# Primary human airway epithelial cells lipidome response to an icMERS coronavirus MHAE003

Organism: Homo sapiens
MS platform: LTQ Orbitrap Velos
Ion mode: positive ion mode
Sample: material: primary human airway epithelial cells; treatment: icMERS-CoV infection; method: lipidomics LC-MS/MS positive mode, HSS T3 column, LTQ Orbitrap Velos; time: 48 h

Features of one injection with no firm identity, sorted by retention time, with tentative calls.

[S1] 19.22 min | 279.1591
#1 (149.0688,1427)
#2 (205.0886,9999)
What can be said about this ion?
The ion is C16H23O4+. A better scan would help confirm this. Some main peaks are unassigned, so the spectrum may be mixed.

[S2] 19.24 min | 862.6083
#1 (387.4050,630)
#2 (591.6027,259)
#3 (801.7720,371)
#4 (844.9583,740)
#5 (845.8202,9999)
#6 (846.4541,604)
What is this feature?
Best ion formula, uncertain: C42H88NO16+. A better scan would help confirm this. Some main peaks are unassigned, so the spectrum may be mixed.

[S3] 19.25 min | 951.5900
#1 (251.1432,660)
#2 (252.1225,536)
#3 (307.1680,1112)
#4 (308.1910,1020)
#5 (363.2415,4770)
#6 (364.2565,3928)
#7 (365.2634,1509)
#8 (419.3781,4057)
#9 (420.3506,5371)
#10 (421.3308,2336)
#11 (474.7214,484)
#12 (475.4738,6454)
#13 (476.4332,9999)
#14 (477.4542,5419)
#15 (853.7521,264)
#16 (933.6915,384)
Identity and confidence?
Best ion formula, uncertain: C56H87O8P2+. What was isolated is the M+2 isotope of that ion.
